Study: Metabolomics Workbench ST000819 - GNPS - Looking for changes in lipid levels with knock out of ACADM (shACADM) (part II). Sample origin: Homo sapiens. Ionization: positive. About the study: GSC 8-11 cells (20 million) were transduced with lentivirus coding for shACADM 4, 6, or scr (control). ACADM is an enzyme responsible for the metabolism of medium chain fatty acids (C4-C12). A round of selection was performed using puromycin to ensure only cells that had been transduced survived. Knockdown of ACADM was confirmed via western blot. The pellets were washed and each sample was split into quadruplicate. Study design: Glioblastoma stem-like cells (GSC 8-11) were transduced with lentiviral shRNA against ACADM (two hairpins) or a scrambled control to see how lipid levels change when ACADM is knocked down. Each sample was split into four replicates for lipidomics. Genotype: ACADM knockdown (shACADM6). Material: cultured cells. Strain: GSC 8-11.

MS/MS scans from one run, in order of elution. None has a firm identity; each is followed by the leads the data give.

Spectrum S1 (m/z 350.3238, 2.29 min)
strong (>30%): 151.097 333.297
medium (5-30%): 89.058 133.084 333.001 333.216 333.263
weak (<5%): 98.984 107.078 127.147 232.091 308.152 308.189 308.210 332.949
Tentative composition C19H44NO4+. This scan alone may not settle the call.

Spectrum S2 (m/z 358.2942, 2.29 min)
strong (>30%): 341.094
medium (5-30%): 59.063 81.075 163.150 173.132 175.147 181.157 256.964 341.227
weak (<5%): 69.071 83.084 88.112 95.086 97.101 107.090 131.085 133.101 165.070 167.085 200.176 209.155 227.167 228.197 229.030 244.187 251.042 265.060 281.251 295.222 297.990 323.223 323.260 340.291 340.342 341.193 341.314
Tentative composition C20H40NO4+. The call may need more than this one scan. Much of the strong signal is not assigned to this ion.

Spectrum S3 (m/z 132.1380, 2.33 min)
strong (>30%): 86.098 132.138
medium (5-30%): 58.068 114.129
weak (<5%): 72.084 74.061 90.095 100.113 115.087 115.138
Composition C7H18NO+; not identified further. This scan alone may not settle the call.

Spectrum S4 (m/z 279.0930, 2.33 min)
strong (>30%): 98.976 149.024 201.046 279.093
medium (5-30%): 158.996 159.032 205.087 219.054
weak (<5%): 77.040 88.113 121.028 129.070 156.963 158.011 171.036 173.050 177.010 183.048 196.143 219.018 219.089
Triphenylphosphine oxide, O=P(c1ccccc1)(c1ccccc1)c1ccccc1 or a close isomer (C18H15OP, [M+H]+).

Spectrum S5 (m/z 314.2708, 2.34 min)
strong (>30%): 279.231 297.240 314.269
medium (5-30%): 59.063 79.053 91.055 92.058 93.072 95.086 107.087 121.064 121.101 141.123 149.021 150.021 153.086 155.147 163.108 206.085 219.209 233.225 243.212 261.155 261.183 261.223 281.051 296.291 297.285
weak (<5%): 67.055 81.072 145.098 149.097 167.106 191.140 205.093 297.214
Small ions: 95.086 C7H11+.

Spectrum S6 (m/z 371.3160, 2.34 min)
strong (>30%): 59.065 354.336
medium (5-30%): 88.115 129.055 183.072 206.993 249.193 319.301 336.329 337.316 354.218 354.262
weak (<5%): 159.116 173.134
Tentative composition C22H43O4+. The call may need more than this one scan.

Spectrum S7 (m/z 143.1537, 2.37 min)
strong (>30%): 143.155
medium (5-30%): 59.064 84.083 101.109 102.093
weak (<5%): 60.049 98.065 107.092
Tentative composition C8H19N2+. The call may need more than this one scan.

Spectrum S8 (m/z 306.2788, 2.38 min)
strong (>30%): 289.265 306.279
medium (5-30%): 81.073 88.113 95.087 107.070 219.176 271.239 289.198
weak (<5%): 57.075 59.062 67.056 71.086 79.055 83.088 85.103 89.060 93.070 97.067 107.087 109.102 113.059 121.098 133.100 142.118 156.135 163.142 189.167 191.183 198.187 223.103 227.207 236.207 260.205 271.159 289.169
Small ions: 93.070 C7H9+, 88.113 C5H14N+.

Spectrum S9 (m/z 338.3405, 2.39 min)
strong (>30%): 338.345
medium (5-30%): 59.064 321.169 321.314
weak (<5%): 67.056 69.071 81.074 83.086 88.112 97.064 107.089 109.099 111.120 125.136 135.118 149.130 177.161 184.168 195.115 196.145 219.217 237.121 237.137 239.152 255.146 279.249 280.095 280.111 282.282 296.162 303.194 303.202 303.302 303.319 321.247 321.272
Neutral losses: NH3 to 321.314, H2O + NH3 to 303.302. Small ions: 135.118 C10H15+, 88.112 C5H14N+, 83.086 C6H11+.

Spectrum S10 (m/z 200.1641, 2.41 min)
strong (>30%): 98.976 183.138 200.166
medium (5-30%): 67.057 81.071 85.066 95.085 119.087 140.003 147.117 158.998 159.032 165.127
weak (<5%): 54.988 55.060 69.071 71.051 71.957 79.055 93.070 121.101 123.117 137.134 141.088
Tentative composition C11H22NO2+. The call may need more than this one scan.

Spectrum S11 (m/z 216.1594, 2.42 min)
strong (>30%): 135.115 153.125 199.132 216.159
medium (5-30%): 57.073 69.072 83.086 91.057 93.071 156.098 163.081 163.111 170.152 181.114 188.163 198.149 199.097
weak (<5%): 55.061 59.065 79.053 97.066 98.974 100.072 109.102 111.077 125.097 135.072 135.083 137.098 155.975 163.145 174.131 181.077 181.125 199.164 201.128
Composition C11H22NO3+; not identified further. This scan alone may not settle the call.

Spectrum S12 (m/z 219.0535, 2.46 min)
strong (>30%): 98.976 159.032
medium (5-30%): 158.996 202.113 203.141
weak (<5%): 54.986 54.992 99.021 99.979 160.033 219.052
Likely metal adduct ion.

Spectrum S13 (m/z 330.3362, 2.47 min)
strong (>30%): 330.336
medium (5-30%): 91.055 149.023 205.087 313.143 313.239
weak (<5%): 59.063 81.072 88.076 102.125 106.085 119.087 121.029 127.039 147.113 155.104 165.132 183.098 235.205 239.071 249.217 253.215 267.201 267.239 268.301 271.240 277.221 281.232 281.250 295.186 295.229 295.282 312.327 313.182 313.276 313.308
Tentative composition C20H44NO2+.

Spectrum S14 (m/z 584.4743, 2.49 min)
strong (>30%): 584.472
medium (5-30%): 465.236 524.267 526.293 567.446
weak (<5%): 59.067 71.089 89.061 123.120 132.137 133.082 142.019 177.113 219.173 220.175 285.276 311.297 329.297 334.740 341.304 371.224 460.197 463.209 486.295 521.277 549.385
Tentative composition C30H66NO9+. This scan alone may not settle the call.

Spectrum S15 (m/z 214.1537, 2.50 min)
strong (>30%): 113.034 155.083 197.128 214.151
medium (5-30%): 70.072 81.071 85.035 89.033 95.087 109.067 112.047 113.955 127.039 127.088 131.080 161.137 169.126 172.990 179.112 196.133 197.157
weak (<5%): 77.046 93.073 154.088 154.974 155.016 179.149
Neutral losses: NH3 to 197.128. Candidate ion formulas, none certain: C10H20N3O2+ 0.58. The first would be C10H19N3O2 as [M+H]+. Under C10H20N3O2+: peaks explained: 197.128 C10H17N2O2+, 155.083 C7H11N2O2+, 113.034 C4H5N2O2+, 81.071 C6H9+.
